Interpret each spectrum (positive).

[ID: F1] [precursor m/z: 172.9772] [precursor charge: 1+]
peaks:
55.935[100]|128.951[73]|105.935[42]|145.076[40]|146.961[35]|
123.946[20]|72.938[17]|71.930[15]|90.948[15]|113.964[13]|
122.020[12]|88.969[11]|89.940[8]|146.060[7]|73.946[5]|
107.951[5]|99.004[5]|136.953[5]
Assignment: Reads as inorganic or metal-containing ion. (p = 0.80). Retention time: 445 s.

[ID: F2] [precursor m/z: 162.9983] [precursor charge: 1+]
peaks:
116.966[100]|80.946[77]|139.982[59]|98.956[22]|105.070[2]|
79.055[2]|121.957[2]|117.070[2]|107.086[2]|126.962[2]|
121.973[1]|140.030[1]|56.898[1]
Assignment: Reads as inorganic or metal-containing ion. (p = 0.80). Retention time: 445 s.

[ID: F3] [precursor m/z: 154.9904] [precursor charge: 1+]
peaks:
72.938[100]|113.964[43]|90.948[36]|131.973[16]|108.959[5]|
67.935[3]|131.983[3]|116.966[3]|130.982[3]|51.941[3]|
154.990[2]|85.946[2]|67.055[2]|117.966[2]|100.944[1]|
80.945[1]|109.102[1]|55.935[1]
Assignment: Reads as inorganic or metal-containing ion. (p = 0.80). Retention time: 482 s.

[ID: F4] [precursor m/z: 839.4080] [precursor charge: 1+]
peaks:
99.092[100] (C5H11N2+)|98.084[96]|97.076[72] (C5H9N2+)|70.066[38] (C4H8N+)|101.108[22] (C5H13N2+)|
83.061[18] (C4H7N2+)|300.074[16] (C15H12N2O5+•)|95.086[9] (C7H11+)|299.066[7] (C15H11N2O5+)|107.086[7] (C8H11+)|
100.100[6]|95.050[6] (C6H7O+)|72.082[6] (C4H10N+)|109.065[5] (C7H9O+)|93.071[5] (C7H9+)|
68.050[5] (C4H6N+)|85.077[5] (C4H9N2+)|123.080[4] (C8H11O+)
Assignment: [M+H]+ of C43H58N4O13; a weak lead is COC1C=COC2(C)Oc3c(C)c(O)c4c(O)c(c(C=NN5CCN(C)CC5)c(O)c4c3C2=O)NC(=O)C(CO)=CC=CC(C)C(O)C(C)C(O)C(C)C(OC(C)=O)C1C or something close to it. Likely class: Naphthofurans. (p = 0.52). Retention time: 479 s.

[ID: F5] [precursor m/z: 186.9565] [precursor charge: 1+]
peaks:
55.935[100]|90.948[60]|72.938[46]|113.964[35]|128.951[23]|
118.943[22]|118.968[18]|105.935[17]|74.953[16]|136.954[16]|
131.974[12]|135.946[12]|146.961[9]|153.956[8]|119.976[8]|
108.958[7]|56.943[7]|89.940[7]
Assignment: Reads as inorganic or metal-containing ion. (p = 0.80). Retention time: 433 s.

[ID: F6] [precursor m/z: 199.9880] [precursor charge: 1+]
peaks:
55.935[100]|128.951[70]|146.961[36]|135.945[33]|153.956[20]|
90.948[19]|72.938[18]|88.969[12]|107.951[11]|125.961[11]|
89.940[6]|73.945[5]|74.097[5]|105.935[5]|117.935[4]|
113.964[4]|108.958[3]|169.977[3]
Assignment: Reads as inorganic or metal-containing ion. (p = 0.80). Retention time: 501 s.

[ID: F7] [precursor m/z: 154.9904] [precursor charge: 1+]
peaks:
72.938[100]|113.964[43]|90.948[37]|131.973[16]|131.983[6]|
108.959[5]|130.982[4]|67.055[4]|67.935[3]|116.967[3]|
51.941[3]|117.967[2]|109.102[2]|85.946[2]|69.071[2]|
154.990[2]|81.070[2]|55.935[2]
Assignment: Reads as inorganic or metal-containing ion. (p = 0.80). Retention time: 432 s.

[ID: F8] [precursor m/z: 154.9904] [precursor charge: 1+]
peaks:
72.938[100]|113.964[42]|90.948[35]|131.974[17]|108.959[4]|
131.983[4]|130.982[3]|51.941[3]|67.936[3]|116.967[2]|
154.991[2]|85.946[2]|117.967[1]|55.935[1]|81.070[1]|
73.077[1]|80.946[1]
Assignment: Reads as inorganic or metal-containing ion. (p = 0.80). Retention time: 456 s.

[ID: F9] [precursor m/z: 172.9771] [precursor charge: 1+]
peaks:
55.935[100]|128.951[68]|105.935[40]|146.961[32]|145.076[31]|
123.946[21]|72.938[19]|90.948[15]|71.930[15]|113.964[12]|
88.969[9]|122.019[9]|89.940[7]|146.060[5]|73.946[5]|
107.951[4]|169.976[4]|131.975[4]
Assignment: Reads as inorganic or metal-containing ion. (p = 0.80). Retention time: 475 s.

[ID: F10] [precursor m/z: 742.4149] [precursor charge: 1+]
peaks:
100.076[100] (C5H10NO+)|396.226[29]|543.294[28] (C30H40N4NaO4+ (C10H17NO3 lost))|283.142[21] (C15H20N2NaO2+)|354.178[15] (C15H24N5O5+)|
311.137[12] (C16H20N2NaO3+)|329.147[8] (C16H22N2NaO4+)|91.055[8] (C7H7+)|99.044[6] (C5H7O2+)|193.095[6] (C8H14N2NaO2+)|
224.068[6] (C12H11NNaO2+)|310.152[5] (C13H20N5O4+)|328.164[5] (C16H23N3NaO3+)|588.313[4]|306.179[4] (C14H25N3NaO3+)|
423.238[4]|501.247[4]|300.169[3]
Assignment: [M+Na]+ of C40H57N5O7; a weak lead is Carfilzomib, CC(C)CC(NC(=O)C(CCc1ccccc1)NC(=O)CN1CCOCC1)C(=O)NC(Cc1ccccc1)C(=O)NC(CC(C)C)C(=O)C1(C)CO1 or something close to it. Likely class: Polypeptides. (p = 0.52). Retention time: 458 s.
Chance of each structure for C40H57N5O7 [M+Na]+: Carfilzomib, CC(C)CC(NC(=O)C(CCc1ccccc1)NC(=O)CN1CCOCC1)C(=O)NC(Cc1ccccc1)C(=O)NC(CC(C)C)C(=O)C1(C)CO1, p=0.52; other, p=0.48

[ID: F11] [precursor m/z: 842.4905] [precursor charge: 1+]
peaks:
109.065[100] (C7H9O+)|83.050[30] (C5H7O+)|88.076[18] (C4H10NO+)|71.086[18] (C5H11+)|99.081[13] (C6H11O+)|
81.070[11] (C6H9+)|79.055[7] (C6H7+)|98.097[6] (C6H12N+)|116.071[6] (C5H10NO2+)|87.045[5] (C4H7O2+)|
174.113[5] (C8H16NO3+)|81.034[3]|114.092[3]|73.053[3]|100.076[2]|
115.099[2]|156.102[2]|84.081[2]
Assignment: [M+H]+ of C43H71NO15; a weak lead is CCCCCC(=O)OC1C(C)OC(OC2C(C)OC(OC3C(CC=O)CC(C)C(O)C=CC=CCC(C)OC(=O)CC(OC(C)=O)C3OC)C(O)C2N(C)C)CC1(C)O or something close to it. Likely class: Carboxylic acids and derivatives. (p = 0.53). Retention time: 431 s.
Chance of each structure for C43H71NO15 [M+H]+: CCCCCC(=O)OC1C(C)OC(OC2C(C)OC(OC3C(CC=O)CC(C)C(O)C=CC=CCC(C)OC(=O)CC(OC(C)=O)C3OC)C(O)C2N(C)C)CC1(C)O, p=0.16; COC1C(OC(C)=O)CC(=O)OC(C)CC=CC=CC(O)C(C)CC(CC=O)C1OC1OC(C)C(OC2CC(C)(O)C(OC(=O)CCC(C)C)C(C)O2)C(N(C)C)C1O, p=0.10; CCC(=O)OC1CC(=O)OC(C)CC=CC=CC(O)C(C)CC(CC=O)C(OC2OC(C)C(OC3CC(C)(O)C(OC(=O)CC(C)C)C(C)O3)C(N(C)C)C2O)C1OC, p=0.03; other, p=0.71

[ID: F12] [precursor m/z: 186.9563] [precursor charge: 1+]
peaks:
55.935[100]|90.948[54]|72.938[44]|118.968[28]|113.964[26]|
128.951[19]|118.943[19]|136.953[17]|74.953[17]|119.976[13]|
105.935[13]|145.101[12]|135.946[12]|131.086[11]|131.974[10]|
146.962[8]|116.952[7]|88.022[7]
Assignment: Reads as inorganic or metal-containing ion. (p = 0.80). Retention time: 476 s.

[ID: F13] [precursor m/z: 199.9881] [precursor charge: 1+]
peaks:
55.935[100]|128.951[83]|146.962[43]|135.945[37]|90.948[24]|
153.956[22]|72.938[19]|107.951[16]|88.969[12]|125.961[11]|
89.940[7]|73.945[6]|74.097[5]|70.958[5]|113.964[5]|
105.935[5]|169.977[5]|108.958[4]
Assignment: Reads as inorganic or metal-containing ion. (p = 0.80). Retention time: 450 s.

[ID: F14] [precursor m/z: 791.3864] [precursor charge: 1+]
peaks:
95.086[100] (C7H11+)|107.086[56] (C8H11+)|123.081[54] (C8H11O+)|163.112[42] (C11H15O+)|105.070[36] (C8H9+)|
109.065[33] (C7H9O+)|93.070[32] (C7H9+)|67.055[29] (C5H7+)|145.101[28] (C11H13+)|95.050[27] (C6H7O+)|
91.055[23] (C7H7+)|135.081[22] (C9H11O+)|119.086[22] (C9H11+)|151.075[21] (C9H11O2+)|133.101[17] (C10H13+)|
81.070[16] (C6H9+)|79.055[16] (C6H7+)|121.101[13] (C9H13+)
Assignment: [M+H]+ of C42H54N4O11; a weak lead is COC1C=COC2(C)Oc3c(C)c(O)c4c(O)c(c5c(c4c3C2=O)=NC2(CCNCC2)N=5)NC(=O)C(C)=CC=CC(C)C(O)C(C)C(O)C(C)C(OC(C)=O)C1C or something close to it. (p = 0.52). Retention time: 463 s.

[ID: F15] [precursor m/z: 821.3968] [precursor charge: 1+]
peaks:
98.084[100]|97.076[68] (C5H9N2+)|99.092[58] (C5H11N2+)|70.066[54] (C4H8N+)|58.066[30] (C3H8N+)|
101.108[28] (C5H13N2+)|83.061[10] (C4H7N2+)|95.086[10] (C7H11+)|85.077[7] (C4H9N2+)|297.050[7] (C15H9N2O5+)|
123.081[5] (C8H11O+)|82.053[5]|93.070[5] (C7H9+)|107.086[4] (C8H11+)|299.066[4]|
100.100[4]|72.081[4]|109.065[4]
Assignment: [M+H]+ of C43H56N4O12; best candidate, uncertain: COC1C=COC2(C)Oc3c(C)c(O)c4c(c3C2=O)C(=O)C(C=NN2CCN(C)CC2)=C(NC(=O)C(C)=CC=CC(C)C(O)C(C)C(O)C(C)C(OC(C)=O)C1C)C4=O. Likely class: Naphthofurans. (p = 0.63). Retention time: 460 s.
Chance of each structure for C43H56N4O12 [M+H]+: COC1C=COC2(C)Oc3c(C)c(O)c4c(c3C2=O)C(=O)C(C=NN2CCN(C)CC2)=C(NC(=O)C(C)=CC=CC(C)C(O)C(C)C(O)C(C)C(OC(C)=O)C1C)C4=O, p=0.63; other, p=0.37

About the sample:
MS platform: Q Exactive HF
Study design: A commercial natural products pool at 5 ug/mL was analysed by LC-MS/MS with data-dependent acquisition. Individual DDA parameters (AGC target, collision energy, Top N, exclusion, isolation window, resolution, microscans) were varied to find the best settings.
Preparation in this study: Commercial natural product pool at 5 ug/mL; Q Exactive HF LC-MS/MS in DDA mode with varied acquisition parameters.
Dose: 5 ug/mL
Material: commercial natural products pool
Method: DDA, NCE 50
Data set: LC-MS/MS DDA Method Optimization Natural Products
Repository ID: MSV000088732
